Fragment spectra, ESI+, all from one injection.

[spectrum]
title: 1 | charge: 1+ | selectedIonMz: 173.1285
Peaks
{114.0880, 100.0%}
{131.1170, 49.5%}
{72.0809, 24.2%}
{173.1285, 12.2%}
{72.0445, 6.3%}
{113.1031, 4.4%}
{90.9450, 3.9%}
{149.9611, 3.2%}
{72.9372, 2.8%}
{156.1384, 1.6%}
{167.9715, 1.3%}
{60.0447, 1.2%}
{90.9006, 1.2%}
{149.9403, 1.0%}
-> Composition C8H17N2O2+; not identified further. A better scan would help confirm this. Some main peaks are unassigned, so the spectrum may be mixed. Eluted at 4.9 min.

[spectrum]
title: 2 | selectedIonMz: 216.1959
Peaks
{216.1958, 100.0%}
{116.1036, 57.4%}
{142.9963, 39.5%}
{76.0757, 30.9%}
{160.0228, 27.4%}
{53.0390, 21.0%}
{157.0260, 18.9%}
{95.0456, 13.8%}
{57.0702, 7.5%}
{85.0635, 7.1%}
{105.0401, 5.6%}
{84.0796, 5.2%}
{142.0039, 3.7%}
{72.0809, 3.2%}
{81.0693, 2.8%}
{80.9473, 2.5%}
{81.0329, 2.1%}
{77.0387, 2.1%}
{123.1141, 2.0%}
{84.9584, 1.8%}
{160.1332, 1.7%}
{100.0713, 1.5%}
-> Likely formula C12H25NO2 ([M+H]+, ion C12H26NO2+). Eluted at 4.9 min.

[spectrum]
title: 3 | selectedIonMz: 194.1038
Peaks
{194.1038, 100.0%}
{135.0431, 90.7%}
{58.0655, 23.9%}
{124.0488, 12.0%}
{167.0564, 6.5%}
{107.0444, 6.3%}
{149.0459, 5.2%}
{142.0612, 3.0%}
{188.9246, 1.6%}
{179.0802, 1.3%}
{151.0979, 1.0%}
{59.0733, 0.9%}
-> Composition C8H12N5O+; not identified further. Eluted at 4.9 min.

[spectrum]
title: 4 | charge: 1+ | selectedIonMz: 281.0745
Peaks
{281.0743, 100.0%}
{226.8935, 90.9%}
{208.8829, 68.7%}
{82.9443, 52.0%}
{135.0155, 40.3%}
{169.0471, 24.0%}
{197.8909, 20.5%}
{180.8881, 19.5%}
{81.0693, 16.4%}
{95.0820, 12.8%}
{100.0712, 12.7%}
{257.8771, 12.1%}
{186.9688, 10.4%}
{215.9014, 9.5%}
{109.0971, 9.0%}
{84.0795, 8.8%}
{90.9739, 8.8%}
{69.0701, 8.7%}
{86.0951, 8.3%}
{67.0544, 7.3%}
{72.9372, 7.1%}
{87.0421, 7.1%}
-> Precursor loses C6H10O4 to 135.0155. Fragments with one fitting formula: 81.0693 C6H9+. No confident formula. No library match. Eluted at 5.0 min.

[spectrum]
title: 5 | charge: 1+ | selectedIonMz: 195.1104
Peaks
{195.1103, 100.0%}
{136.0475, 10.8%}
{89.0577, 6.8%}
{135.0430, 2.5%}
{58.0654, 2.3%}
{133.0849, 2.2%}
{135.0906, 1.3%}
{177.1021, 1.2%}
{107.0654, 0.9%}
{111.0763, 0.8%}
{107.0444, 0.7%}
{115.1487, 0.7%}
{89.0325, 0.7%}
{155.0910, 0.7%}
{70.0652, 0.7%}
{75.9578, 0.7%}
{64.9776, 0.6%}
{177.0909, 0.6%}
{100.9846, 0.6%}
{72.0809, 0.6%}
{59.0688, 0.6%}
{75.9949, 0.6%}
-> Composition C8H16N2NaO2+; not identified further. Another ion of the same compound would help confirm this. Eluted at 5.1 min.

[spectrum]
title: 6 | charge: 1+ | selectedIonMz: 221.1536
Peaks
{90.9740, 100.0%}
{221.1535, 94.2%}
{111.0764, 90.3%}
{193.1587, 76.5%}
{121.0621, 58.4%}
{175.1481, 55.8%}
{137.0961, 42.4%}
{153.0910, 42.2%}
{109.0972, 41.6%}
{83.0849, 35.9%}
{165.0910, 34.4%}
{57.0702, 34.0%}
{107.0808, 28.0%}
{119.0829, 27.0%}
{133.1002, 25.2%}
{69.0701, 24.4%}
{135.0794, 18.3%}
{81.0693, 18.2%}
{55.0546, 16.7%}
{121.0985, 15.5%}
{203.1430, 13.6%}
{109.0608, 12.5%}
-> Best ion formula, uncertain: C14H21O2+. The call may need more than this one scan. Eluted at 5.1 min.

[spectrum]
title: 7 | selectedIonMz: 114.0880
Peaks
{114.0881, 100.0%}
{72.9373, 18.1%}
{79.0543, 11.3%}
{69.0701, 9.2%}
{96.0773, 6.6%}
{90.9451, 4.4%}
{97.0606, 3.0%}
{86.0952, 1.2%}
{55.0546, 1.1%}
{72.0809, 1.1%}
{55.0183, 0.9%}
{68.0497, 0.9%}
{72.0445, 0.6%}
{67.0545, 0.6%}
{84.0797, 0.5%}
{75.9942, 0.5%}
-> Precursor loses NH3 to 97.0606, H2O to 96.0773. No confident formula. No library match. Eluted at 5.1 min.

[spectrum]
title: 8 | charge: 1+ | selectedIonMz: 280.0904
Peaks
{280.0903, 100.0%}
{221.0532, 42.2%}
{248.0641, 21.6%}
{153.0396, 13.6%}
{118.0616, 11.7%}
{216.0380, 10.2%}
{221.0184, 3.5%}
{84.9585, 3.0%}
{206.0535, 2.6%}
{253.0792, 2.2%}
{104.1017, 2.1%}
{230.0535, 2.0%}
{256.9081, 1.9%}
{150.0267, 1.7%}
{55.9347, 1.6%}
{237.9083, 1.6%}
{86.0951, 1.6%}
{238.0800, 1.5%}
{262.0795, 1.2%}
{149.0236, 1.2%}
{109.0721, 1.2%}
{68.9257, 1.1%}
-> Best ion formula, uncertain: C8H20NNaO6P+. Estimated probability 0.62. Eluted at 5.2 min.
Ranked candidates for C8H20NO6P [M+Na]+: Glycero-3-phosphocholine, C[N+](C)(C)CCOP(=O)([O-])OCC(O)CO: 18%; beta-glycerylphosphocholine, C[N+](C)(C)CCOP(=O)([O-])OC(CO)CO: 4%; none of these: 78%
Peak formulas, by exact mass: 280.0903: C8H20NNaO6P+ precursor; 253.0792: C7H19NaO6P+; 248.0641: C7H16NNaO5P+; 221.0532: C6H15NaO5P+; 206.0535: C5H14NNaO4P+

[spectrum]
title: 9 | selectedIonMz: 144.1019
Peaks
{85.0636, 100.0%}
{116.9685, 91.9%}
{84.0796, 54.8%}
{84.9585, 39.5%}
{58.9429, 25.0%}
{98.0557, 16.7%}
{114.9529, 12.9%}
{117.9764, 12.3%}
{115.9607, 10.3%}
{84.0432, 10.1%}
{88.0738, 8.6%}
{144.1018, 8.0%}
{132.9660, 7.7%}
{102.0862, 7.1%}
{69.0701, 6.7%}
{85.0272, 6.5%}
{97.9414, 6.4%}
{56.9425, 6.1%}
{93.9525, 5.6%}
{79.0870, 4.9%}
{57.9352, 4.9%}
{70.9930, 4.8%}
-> Composition C7H14NO2+; not identified further. Some main peaks are unassigned, so the spectrum may be mixed. Eluted at 5.2 min.

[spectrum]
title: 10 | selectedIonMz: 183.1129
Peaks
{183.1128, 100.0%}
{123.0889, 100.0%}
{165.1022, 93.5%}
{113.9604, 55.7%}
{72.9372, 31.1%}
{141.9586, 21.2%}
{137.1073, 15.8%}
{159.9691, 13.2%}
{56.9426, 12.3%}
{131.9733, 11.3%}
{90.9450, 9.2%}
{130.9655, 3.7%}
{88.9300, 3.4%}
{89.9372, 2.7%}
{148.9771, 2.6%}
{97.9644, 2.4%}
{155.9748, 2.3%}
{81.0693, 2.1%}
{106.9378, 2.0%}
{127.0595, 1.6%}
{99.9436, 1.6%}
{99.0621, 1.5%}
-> Best ion formula, uncertain: C9H15N2O2+. Some main peaks are unassigned, so the spectrum may be mixed. Eluted at 5.3 min.

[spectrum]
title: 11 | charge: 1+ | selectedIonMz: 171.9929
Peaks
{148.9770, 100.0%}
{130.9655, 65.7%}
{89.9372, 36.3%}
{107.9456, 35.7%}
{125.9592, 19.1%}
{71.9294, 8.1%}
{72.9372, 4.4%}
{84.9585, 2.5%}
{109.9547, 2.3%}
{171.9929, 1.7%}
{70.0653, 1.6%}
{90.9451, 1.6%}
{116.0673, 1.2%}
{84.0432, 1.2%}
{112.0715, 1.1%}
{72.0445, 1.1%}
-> Likely inorganic or metal-containing ion. Estimated probability 0.80. Eluted at 5.3 min.

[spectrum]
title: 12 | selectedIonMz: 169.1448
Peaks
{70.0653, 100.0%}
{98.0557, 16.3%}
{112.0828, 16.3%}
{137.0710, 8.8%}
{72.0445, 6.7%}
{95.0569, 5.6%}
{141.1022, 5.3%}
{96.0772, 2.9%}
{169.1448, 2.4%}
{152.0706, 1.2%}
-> Best ion formula, uncertain: C8H17N4+. Estimated probability 0.73. Eluted at 5.3 min.
Peak formulas, by exact mass: 169.1448: C8H17N4+ precursor; 70.0653: C4H8N+

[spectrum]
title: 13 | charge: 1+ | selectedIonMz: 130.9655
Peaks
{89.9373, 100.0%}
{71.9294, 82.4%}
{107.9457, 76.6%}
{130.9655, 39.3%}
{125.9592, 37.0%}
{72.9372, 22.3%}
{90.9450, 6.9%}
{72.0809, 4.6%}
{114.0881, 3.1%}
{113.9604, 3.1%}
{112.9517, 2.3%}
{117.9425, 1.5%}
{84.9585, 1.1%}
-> Likely inorganic or metal-containing ion. Estimated probability 0.80. Eluted at 5.4 min.

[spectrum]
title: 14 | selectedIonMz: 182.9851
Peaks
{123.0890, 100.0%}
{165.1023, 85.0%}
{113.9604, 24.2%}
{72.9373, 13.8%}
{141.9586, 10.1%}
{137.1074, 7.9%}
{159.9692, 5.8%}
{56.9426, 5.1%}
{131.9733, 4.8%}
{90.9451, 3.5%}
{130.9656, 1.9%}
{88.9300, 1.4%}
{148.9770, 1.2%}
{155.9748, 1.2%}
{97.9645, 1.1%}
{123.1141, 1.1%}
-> Likely inorganic or metal-containing ion. A better scan would help confirm this. Estimated probability 0.78. Eluted at 5.4 min.

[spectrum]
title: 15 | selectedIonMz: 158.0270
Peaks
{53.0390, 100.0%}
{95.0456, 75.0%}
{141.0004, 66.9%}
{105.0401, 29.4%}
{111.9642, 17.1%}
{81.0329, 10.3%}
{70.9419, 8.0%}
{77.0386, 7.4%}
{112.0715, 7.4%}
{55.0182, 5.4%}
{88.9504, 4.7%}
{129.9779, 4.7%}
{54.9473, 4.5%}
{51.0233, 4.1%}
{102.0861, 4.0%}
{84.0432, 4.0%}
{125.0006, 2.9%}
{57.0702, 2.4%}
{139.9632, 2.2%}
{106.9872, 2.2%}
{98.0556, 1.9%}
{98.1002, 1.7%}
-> Composition C6H8NO2S+; not identified further. Class: Benzene and substituted derivatives. A better scan would help confirm this. Estimated probability 0.98. Eluted at 5.4 min.
Peak formulas, by exact mass: 141.0004: C6H5O2S+; 81.0329: C5H5O+; 77.0386: C6H5+; 55.0182: C3H3O+; 53.0390: C4H5+; 51.0233: C4H3+

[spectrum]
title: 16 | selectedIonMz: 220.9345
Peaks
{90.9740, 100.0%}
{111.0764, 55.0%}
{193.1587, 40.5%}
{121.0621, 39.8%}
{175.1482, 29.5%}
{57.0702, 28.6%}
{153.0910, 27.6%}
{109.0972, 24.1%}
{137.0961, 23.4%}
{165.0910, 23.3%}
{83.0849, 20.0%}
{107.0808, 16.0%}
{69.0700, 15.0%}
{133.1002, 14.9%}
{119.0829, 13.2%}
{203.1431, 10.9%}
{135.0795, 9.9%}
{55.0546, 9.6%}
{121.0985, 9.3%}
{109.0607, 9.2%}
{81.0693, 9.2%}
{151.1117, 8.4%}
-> No confident formula. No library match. Eluted at 5.4 min.

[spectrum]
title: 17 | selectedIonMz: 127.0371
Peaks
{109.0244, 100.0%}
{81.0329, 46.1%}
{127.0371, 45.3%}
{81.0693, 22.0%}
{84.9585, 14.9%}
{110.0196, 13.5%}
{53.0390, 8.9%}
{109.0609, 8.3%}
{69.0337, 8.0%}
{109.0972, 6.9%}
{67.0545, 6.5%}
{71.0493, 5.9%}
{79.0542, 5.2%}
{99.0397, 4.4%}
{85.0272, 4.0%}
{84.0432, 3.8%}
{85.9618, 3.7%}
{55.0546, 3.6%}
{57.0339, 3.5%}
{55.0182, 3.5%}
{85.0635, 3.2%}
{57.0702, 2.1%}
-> Fragments with one fitting formula: 81.0329 C5H5O+. No confident formula. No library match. Eluted at 5.4 min.

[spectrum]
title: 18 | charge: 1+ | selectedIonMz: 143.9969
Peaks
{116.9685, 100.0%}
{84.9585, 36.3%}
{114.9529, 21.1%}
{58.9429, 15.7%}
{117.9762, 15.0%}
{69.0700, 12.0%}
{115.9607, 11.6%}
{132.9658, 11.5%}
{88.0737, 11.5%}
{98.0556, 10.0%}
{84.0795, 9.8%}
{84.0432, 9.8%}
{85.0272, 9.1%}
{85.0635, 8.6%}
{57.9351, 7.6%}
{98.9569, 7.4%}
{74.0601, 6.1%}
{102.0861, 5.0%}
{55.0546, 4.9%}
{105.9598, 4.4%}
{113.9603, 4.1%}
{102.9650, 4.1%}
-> Likely inorganic or metal-containing ion. A better scan would help confirm this. Estimated probability 0.78. Eluted at 5.4 min.

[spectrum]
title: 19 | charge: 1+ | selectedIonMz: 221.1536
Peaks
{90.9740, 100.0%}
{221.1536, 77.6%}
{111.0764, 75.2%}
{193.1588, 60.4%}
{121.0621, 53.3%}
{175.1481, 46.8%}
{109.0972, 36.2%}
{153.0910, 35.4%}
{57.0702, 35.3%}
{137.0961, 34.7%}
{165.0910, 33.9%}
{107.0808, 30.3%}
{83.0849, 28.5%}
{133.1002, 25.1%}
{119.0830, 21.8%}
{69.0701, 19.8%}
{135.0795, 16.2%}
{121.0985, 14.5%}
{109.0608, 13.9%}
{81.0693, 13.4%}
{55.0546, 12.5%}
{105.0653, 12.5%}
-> Best ion formula, uncertain: C14H21O2+. The call may need more than this one scan. Eluted at 5.5 min.

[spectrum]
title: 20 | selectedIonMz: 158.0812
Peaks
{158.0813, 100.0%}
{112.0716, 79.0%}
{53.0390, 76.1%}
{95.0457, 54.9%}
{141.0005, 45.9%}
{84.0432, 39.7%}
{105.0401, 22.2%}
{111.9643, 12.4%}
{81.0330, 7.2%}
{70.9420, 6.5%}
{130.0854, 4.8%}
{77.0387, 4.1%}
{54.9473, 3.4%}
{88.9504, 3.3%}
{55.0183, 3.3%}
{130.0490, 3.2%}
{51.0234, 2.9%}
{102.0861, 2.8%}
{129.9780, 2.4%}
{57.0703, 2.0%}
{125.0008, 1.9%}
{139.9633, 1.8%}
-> Best ion formula, uncertain: C7H12NO3+. The call may need more than this one scan. Eluted at 5.5 min.

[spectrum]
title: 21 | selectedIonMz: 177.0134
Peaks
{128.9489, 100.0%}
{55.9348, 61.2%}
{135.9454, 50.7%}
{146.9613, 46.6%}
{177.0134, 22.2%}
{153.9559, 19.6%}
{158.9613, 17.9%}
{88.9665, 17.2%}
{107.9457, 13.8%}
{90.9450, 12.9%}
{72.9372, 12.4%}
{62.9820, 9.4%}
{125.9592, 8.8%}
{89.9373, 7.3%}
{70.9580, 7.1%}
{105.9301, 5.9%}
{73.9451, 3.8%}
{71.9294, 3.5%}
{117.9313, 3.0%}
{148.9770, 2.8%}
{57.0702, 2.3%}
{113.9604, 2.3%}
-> Likely inorganic or metal-containing ion. Estimated probability 0.80. Eluted at 5.5 min.

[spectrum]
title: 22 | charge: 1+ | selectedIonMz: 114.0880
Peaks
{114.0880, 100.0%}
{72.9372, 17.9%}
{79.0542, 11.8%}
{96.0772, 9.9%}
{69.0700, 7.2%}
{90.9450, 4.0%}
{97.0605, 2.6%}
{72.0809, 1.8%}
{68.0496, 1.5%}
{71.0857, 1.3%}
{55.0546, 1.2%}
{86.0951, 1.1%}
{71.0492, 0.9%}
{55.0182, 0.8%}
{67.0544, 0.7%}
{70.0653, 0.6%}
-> Precursor loses NH3 to 97.0605, H2O to 96.0772. No confident formula. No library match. Eluted at 5.6 min.

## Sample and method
Source: Caenorhabditis elegans
Mass spectrometer: Q Exactive HF
Study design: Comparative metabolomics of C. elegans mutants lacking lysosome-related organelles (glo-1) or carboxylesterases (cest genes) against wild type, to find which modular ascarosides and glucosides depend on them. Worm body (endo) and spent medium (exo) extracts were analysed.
Preparation in this study: Methanol extraction of lyophilized worm pellets or spent medium; Vanquish UHPLC, Hypersil GOLD C18, water-acetonitrile with 0.1% formic acid; Q Exactive HF, positive mode, MS2 acquisition.
Material: worm body (endo-metabolome)
Method: positive ion mode
Genotype: cest-33 mutant
Title: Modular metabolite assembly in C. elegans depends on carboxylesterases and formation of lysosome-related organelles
